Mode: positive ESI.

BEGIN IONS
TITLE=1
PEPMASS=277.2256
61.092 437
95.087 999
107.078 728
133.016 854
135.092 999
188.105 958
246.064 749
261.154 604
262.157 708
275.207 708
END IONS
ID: Composition C15H30N2NaO+; not identified further. Another ion of the same compound would help confirm this. Much of the strong signal is not assigned to this ion. Retention time: 1378 s.

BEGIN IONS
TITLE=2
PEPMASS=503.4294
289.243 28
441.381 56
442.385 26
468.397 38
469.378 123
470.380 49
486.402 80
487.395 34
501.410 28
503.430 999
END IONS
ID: Formula candidates: C30H55N4O2+ 0.44. Losses from the precursor: NH3 to 486.402. Retention time: 1382 s.

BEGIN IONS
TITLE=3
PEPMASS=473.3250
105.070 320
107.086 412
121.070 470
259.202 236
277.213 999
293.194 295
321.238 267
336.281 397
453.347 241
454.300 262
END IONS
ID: Fragments with one fitting formula: 107.086 C8H11+. Retention time: 1386 s.

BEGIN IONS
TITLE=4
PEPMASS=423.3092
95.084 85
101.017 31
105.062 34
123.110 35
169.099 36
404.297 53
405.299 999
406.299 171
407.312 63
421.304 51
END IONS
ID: Formula candidates: C25H43O5+ 0.87; C23H44NaO5+ 0.09. Top candidate: [M+H]+ of C25H42O5. Under C25H43O5+: assigned ions: 405.299 C25H41O4+, 95.084 C7H11+. Losses from the precursor: H2O to 405.299. Retention time: 1387 s.

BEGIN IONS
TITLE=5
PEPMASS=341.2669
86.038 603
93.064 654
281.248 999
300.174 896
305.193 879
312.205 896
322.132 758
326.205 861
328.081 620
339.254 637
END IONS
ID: No annotation. Retention time: 1391 s.

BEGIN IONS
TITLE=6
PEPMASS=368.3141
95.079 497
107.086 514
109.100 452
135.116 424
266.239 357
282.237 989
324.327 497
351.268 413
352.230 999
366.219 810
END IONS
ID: Fragments with one fitting formula: 107.086 C8H11+. Retention time: 1393 s.

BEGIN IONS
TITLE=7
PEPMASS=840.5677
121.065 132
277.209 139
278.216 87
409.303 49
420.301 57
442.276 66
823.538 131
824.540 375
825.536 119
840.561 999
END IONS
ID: Losses from the precursor: NH3 to 823.538. Retention time: 1395 s.

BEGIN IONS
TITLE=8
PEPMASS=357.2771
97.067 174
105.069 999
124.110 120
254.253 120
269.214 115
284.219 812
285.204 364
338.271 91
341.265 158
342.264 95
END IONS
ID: Formula candidates: C19H37N2O4+ 0.09. Retention time: 1398 s.

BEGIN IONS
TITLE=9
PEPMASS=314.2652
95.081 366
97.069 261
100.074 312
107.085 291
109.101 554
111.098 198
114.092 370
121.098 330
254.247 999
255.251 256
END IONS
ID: Ion formula probably C18H36NO3+. This scan alone may not settle the call. (p = 0.67). Retention time: 1400 s.
Peaks:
254.247 = C16H32NO+ (C2H4O2 lost)
114.092 = C6H12NO+
109.101 = C8H13+
107.085 = C8H11+
100.074 = C5H10NO+

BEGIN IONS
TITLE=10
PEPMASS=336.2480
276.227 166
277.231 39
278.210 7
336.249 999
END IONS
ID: Ion formula probably C18H35NNaO3+. Another ion of the same compound would help confirm this. (p = 0.68). Retention time: 1402 s.
Peaks:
336.249 = C18H35NNaO3+ precursor
276.227 = C16H31NNaO+ (C2H4O2 lost)

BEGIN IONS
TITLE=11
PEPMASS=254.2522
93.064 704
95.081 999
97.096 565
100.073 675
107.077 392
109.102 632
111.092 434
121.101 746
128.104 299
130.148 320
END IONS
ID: No confident match or formula. Retention time: 1403 s.

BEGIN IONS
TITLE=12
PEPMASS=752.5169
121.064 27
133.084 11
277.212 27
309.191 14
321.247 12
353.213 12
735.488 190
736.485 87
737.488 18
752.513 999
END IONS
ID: Losses from the precursor: NH3 to 735.488. Retention time: 1408 s.

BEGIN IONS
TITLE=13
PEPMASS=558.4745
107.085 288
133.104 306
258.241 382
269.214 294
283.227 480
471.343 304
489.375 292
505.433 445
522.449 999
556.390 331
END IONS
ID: Ion formula probably C32H64NO6+. (p = 0.60). Retention time: 1418 s.
Peaks:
522.449 = C32H60NO4+ (2 H2O lost)
283.227 = C17H31O3+
258.241 = C15H32NO2+
107.085 = C8H11+

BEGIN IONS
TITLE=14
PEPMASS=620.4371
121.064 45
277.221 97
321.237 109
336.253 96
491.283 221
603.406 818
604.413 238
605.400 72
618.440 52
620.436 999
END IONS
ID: Likely formula C32H58O10 ([M+NH4]+, ion C32H62NO10+). (p = 0.84). Retention time: 1420 s.
Peaks:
620.436 = C32H62NO10+ precursor
603.406 = C32H59O10+ (NH3 lost)
491.283 = C24H43O10+ (C8H19N lost)
336.253 = C20H34NO3+
321.237 = C20H33O3+
121.064 = C8H9O+
Ranked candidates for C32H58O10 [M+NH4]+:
52% Igepal CA, CC(C)(C)CC(C)(C)c1ccc(OCCOCCOCCOCCOCCOCCOCCOCCOCCO)cc1
48% not listed

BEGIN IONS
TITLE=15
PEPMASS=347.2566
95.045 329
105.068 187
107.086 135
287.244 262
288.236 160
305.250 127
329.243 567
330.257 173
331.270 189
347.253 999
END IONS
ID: Formula candidates: C17H35N2O5+ 0.61. Top candidate: [M+H]+ of C17H34N2O5. Under C17H35N2O5+: assigned ions: 329.243 C17H33N2O4+, 107.086 C8H11+, 105.068 C8H9+. Losses from the precursor: H2O to 329.243. Retention time: 1420 s.

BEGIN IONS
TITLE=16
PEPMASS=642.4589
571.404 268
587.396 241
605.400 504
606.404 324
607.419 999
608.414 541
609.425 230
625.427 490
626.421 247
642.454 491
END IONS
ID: Formula candidates: C35H64NO9+ 0.23. Losses from the precursor: NH3 to 625.427, H2O + NH3 to 607.419. Retention time: 1422 s.

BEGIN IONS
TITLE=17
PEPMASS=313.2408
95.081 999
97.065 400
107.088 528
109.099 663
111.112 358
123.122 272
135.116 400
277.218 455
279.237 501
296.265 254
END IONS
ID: Losses from the precursor: 2 H2O to 277.218. Retention time: 1425 s.

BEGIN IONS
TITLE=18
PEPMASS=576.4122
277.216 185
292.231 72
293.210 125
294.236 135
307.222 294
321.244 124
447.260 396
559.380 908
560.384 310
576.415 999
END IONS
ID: [M+NH4]+ of C30H54O9; best candidate, uncertain: Anapoe-X-114, CC(C)(C)CC(C)(C)c1ccc(OCCOCCOCCOCCOCCOCCOCCOCCO)cc1. (p = 0.60). Retention time: 1426 s.
Peaks:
559.380 = C30H55O9+ (NH3 lost)
447.260 = C22H39O9+ (C8H19N lost)
307.222 = C19H31O3+
293.210 = C18H29O3+
277.216 = C18H29O2+
Ranked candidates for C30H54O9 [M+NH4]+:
60% Anapoe-X-114, CC(C)(C)CC(C)(C)c1ccc(OCCOCCOCCOCCOCCOCCOCCOCCO)cc1
40% not listed

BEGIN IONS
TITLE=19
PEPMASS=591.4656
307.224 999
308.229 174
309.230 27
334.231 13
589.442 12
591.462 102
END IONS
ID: Ion formula probably C34H64NaO6+. (p = 0.54). Retention time: 1430 s.

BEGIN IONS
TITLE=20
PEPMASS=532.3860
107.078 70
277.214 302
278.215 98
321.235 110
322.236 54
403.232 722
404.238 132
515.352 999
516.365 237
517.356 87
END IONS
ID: [M+NH4]+ of C28H50O8; best candidate, uncertain: CC(C)(C)CC(C)(C)c1ccc(OCCOCCOCCOCCOCCOCCOCCO)cc1. Likely class: Benzene and substituted derivatives. (p = 0.61). Retention time: 1432 s.
Peaks:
515.352 = C28H51O8+ (NH3 lost)
403.232 = C20H35O8+ (C8H19N lost)
277.214 = C18H29O2+
Ranked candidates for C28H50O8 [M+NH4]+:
61% CC(C)(C)CC(C)(C)c1ccc(OCCOCCOCCOCCOCCOCCOCCO)cc1
3% CCCCCC(C)(C)c1ccc(OCCOCCOCCOCCOCCOCCOCCO)cc1
36% not listed

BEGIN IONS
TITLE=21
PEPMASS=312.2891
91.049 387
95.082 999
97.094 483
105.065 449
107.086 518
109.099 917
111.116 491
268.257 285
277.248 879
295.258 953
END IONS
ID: Ion formula probably C19H38NO2+. Much of the strong signal is not assigned to this ion. Retention time: 1435 s.

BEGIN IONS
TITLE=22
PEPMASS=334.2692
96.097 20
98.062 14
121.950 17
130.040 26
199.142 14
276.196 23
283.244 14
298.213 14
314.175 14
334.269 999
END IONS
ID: Ion formula probably C19H37NNaO2+. Another ion of the same compound would help confirm this. Retention time: 1435 s.

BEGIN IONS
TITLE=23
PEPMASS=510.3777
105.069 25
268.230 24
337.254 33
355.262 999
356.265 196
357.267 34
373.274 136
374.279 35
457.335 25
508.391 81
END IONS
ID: Likely formula C29H48O6 ([M+NH4]+, ion C29H52NO6+). Much of the strong signal is not assigned to this ion. Retention time: 1438 s.

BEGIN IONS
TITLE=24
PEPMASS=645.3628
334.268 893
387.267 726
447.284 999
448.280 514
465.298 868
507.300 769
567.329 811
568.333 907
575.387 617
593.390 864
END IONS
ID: Ion formula probably C36H53O10+. (p = 0.51). Retention time: 1439 s.
Peaks:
567.329 = C34H47O7+ (C2H6O3 lost)
465.298 = C30H41O4+ (C6H12O6 lost)
447.284 = C30H39O3+ (C6H14O7 lost)
387.267 = C28H35O+

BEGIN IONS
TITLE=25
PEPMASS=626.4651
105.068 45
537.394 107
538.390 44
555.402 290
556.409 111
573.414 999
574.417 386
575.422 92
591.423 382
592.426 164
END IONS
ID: Formula candidates: C35H64NO8+ 0.39. Losses from the precursor: H2O + NH3 to 591.423. Retention time: 1447 s.

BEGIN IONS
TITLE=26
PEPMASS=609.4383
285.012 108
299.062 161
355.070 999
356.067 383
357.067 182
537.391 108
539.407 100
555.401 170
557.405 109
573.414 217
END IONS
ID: Losses from the precursor: 2 H2O to 573.414, 3 H2O to 555.401. Retention time: 1448 s.

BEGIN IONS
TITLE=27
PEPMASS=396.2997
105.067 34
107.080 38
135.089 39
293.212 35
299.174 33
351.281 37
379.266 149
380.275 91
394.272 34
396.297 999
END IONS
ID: Not annotated. Retention time: 1451 s.

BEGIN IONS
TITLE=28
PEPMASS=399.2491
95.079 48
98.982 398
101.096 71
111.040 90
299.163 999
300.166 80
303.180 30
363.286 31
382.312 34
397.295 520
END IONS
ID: [M+H]+ of C18H39O7P; best candidate, uncertain: Tri(butoxyethyl)phosphate, CCCCOCCOP(=O)(OCCOCCCC)OCCOCCCC. Likely class: Organic phosphoric acids and derivatives. (p = 0.60). Retention time: 1456 s.
Peaks:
299.163 = C12H28O6P+ (C6H12O lost)
101.096 = C6H13O+
Ranked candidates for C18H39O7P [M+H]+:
66% Tri(butoxyethyl)phosphate, CCCCOCCOP(=O)(OCCOCCCC)OCCOCCCC
34% not listed

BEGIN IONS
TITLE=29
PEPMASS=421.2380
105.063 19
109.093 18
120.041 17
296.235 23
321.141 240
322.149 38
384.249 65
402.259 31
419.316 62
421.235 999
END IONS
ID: [M+Na]+ of C18H39O7P; best candidate, uncertain: Tri(butoxyethyl)phosphate, CCCCOCCOP(=O)(OCCOCCCC)OCCOCCCC. Another ion of the same compound would help confirm this. (p = 0.55). Retention time: 1456 s.
Peaks:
421.235 = C18H39NaO7P+ precursor
321.141 = C12H27NaO6P+ (C6H12O lost)

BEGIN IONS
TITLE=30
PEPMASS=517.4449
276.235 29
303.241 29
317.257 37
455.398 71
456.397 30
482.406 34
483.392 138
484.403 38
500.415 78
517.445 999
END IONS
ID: Formula candidates: C31H57N4O2+ 0.29. Losses from the precursor: NH3 to 500.415, H2O + NH3 to 482.406. Retention time: 1471 s.

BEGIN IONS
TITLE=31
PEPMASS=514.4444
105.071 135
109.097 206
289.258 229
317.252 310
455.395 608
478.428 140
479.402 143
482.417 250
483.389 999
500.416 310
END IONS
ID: Losses from the precursor: CH4O to 482.417, H2O + NH3 to 479.402. Retention time: 1475 s.

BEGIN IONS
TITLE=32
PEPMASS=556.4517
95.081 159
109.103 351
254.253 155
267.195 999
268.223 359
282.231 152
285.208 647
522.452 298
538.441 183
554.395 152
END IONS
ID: Losses from the precursor: H2O to 538.441. Fragments with one fitting formula: 109.103 C8H13+. Retention time: 1479 s.

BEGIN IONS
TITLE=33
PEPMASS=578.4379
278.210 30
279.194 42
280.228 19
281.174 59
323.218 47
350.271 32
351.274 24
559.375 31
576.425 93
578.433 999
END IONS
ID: Formula candidates: C34H60NO6+ 0.17. Retention time: 1481 s.

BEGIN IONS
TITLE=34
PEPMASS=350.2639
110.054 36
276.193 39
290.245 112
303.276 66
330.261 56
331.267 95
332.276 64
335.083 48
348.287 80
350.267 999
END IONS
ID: Ion formula probably C19H37NNaO3+. Another ion of the same compound would help confirm this. Retention time: 1482 s.

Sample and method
Sample origin: Bacteria (unidentified marine isolate)
Instrument: micrOTOF-Q II
This injection: method: C18 reverse phase, ESI positive, micrOTOF-Q II; insecticidal activity class: C; material: bacterial culture extract; extract: ethyl acetate; medium: A1 liquid medium
Project: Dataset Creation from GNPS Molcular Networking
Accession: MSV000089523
